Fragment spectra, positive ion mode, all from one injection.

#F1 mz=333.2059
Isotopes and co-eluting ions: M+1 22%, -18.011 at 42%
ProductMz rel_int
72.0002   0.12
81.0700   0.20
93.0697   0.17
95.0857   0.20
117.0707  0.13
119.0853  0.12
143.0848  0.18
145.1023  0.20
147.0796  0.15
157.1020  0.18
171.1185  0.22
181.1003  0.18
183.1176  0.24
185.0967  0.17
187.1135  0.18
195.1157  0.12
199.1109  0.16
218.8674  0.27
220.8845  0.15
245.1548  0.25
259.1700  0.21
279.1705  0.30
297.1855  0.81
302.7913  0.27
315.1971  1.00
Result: Losses from the precursor: 2 H2O to 297.1855. Low-mass fragments fit 119.0853 C9H11+, 95.0857 C7H11+, 93.0697 C7H9+, 81.0700 C6H9+. Elutes at 8.5 min. CE 32.

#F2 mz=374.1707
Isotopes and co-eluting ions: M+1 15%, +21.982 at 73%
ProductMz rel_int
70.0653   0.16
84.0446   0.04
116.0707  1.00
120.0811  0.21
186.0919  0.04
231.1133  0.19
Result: Peaks explained: 120.0811 C8H10N+, 116.0707 C5H10NO2+. [M+H]+ of C19H23N3O5; a weak lead is O=C1CCC(C(=O)NC(Cc2ccccc2)C(=O)N2CCCC2C(=O)O)N1 or something close to it. Elutes at 8.5 min. CE 32.
Possible structures (probability): 0.62 O=C1CCC(C(=O)NC(Cc2ccccc2)C(=O)N2CCCC2C(=O)O)N1 as [M+H]+; 0.08 Glu-Phe-Pro, NC(CCC(=O)O)C(=O)NC(Cc1ccccc1)C(=O)N1CCCC1C(=O)O as [M+H-H2O]+; 0.30 not listed

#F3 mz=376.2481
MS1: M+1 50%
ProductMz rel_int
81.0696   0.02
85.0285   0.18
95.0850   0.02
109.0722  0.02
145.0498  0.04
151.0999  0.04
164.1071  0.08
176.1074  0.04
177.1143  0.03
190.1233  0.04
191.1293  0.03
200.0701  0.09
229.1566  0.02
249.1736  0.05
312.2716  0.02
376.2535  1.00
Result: Low-mass fragments fit 164.1071 C10H14NO+, 145.0498 C6H9O4+, 95.0850 C7H11+, 85.0285 C4H5O2+, 81.0696 C6H9+. Elutes at 8.5 min. CE 32.

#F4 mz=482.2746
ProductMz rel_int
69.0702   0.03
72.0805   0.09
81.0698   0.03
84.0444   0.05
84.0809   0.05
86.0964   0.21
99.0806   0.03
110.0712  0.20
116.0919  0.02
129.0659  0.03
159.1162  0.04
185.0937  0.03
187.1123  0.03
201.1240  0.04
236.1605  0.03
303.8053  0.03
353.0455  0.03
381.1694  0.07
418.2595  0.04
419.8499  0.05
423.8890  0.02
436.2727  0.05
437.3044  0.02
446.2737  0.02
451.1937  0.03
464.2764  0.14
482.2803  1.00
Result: Low-mass fragments fit 110.0712 C5H8N3+, 86.0964 C5H12N+, 84.0809 C5H10N+, 84.0444 C4H6NO+, 72.0805 C4H10N+. Commonly read as 110.0712 (histidine immonium), 86.0964 (leucine or isoleucine immonium), 84.0809 (lysine or pipecolate immonium), though other structures fit. The spectrum may be mixed. Elutes at 8.5 min. CE 32.

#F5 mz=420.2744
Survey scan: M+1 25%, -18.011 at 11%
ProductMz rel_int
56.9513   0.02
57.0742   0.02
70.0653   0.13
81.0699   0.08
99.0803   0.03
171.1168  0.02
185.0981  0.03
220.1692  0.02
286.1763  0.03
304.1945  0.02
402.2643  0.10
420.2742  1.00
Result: Assigned ions: 402.2643 C24H36NO4+, 220.1692 C14H22NO+, 171.1168 C13H15+, 99.0803 C6H11O+, 81.0699 C6H9+, 70.0653 C4H8N+. Ion formula probably C24H38NO5+. Elutes at 8.5 min. CE 32.

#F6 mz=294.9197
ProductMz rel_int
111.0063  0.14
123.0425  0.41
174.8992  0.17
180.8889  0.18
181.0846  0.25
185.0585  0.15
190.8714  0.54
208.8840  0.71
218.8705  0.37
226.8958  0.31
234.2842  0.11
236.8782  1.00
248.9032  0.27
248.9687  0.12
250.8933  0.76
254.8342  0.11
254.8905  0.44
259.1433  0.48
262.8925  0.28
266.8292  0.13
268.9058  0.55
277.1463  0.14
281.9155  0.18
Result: Reads as inorganic or metal-containing ion. Elutes at 8.5 min. CE 32.

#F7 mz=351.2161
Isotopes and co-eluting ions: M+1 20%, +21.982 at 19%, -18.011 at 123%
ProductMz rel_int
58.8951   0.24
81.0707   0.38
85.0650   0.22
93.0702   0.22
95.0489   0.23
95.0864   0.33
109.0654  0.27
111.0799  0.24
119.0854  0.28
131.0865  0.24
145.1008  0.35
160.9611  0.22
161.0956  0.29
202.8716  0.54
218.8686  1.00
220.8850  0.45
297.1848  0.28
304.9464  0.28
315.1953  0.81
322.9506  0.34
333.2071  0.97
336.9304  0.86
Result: Likely formula C20H30O5 ([M+H]+, ion C20H31O5+). Elutes at 8.5 min. CE 32.

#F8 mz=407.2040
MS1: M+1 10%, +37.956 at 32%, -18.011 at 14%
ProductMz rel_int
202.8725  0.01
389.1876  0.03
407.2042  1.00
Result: Ion formula probably C20H32NaO7+. This scan alone may not settle the call. Elutes at 8.5 min. CE 32.

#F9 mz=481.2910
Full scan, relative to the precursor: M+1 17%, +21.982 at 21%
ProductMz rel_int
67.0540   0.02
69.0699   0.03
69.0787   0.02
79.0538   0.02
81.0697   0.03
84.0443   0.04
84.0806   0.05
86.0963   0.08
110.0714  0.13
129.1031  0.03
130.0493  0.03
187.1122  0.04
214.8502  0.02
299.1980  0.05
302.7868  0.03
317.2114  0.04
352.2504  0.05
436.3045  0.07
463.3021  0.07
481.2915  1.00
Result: Ion formula probably C25H41N2O7+. This scan alone may not settle the call. Elutes at 8.5 min. CE 32.

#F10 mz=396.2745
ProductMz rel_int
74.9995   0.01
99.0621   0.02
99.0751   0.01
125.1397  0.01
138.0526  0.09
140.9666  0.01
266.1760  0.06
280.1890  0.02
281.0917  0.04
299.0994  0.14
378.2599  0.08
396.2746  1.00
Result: The ion is C22H38NO5+. This scan alone may not settle the call. The spectrum may be mixed. Elutes at 8.5 min. CE 32.

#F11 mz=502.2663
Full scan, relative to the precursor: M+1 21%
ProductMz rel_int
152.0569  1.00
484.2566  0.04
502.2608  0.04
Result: Ion formula probably C25H36N5O6+. Elutes at 8.5 min. CE 32.
Possible structures for C25H35N5O6 [M+H]+ (probability): 0.12 O=C(CCCC=CCC1C(=O)CC(O)C1C=CC(O)CCCCCO)Nc1nc2[nH]cnc2c(=O)[nH]1 (in silico); 0.88 not listed

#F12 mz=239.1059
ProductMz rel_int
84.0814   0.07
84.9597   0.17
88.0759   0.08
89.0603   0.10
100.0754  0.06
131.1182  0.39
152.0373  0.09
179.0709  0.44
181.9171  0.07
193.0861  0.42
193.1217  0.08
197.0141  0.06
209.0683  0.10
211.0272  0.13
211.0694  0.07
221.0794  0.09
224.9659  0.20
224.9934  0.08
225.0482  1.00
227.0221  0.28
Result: The ion is C16H15O2+. Possibly formed in the source. Some main peaks are unassigned, so the spectrum may be mixed. The spectrum may be mixed. Elutes at 8.5 min. CE 32.

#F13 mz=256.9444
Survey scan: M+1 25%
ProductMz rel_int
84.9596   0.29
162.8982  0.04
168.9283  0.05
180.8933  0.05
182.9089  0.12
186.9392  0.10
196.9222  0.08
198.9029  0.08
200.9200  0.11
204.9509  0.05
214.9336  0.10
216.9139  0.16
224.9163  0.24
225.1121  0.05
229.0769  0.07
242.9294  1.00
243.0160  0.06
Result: Reads as inorganic or metal-containing ion. Elutes at 8.5 min. CE 32.

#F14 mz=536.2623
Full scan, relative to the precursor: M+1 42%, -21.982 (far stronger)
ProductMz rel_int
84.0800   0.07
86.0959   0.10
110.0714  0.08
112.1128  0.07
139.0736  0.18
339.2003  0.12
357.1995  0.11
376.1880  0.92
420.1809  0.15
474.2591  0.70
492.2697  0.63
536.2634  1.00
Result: Ion formula probably C29H39NNaO7+. Another ion of the same compound would help confirm this. Elutes at 8.5 min. CE 32.

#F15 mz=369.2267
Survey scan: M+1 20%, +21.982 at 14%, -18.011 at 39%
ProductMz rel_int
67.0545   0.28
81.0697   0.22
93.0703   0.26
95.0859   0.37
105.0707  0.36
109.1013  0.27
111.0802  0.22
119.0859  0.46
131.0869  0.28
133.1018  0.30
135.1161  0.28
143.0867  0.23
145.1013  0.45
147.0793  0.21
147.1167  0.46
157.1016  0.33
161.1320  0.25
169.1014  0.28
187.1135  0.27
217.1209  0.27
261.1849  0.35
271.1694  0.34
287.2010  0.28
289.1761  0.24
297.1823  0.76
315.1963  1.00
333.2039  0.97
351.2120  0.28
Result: Main product ions: 315.1963 C20H27O3+, 147.1167 C11H15+, 145.1013 C11H13+, 119.0859 C9H11+, 105.0707 C8H9+, 95.0859 C7H11+. Likely formula C20H32O6 ([M+H]+, ion C20H33O6+). Elutes at 8.5 min. CE 32.

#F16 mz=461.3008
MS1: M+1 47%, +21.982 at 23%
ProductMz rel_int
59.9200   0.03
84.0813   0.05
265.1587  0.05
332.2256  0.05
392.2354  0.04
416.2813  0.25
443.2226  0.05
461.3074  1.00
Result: Tentative formulas, best first: C26H41N2O5+ (score 0.37, explains 66%). Low-mass fragments fit 84.0813 C5H10N+. Commonly read as 84.0813 (lysine or pipecolate immonium), though other structures fit. Elutes at 8.5 min. CE 32.

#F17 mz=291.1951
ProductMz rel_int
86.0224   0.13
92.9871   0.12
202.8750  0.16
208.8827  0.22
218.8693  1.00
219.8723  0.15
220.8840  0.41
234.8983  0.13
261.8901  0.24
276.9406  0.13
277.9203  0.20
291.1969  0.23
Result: Reads as inorganic or metal-containing ion. Elutes at 8.5 min. CE 32.

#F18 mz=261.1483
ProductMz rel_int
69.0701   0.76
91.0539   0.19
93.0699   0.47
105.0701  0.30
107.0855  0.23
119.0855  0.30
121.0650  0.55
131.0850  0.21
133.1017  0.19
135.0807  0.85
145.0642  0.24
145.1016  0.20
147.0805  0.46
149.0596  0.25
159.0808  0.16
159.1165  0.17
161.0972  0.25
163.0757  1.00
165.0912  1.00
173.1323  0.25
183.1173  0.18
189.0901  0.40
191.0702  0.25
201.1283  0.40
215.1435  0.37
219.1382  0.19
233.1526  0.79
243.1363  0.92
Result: Losses from the precursor: CO to 233.1526, CH2O2 to 215.1435, C2H4O2 to 201.1283. Low-mass fragments fit 135.0807 C9H11O+, 121.0650 C8H9O+, 105.0701 C8H9+, 93.0699 C7H9+, 69.0701 C5H9+. The spectrum may be mixed. Elutes at 8.5 min. CE 32.

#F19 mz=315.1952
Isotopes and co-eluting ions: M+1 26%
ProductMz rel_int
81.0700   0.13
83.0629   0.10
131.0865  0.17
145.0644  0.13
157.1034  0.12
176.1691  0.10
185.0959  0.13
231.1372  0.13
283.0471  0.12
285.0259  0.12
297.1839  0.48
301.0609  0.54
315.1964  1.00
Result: Ion formula probably C20H27O3+. Elutes at 8.5 min. CE 32.

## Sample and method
Sample origin: Homo sapiens
Acquired on: Thermo Q Exactive HF-X Orbitrap
Preparation in this study: Seminal plasma (50 µL) extracted with methanol containing tryptophan-d5, dried, reconstituted in water-methanol; reversed-phase UPLC HSS T3 C18, Q Exactive HF-X Orbitrap.
Study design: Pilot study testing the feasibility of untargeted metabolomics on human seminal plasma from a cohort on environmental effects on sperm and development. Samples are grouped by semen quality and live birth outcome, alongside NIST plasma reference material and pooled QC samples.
Material: seminal plasma
Birth outcome: Not-live birth
Clinical group: normal semen quality
Run details: seminal quality: NSQ
Study: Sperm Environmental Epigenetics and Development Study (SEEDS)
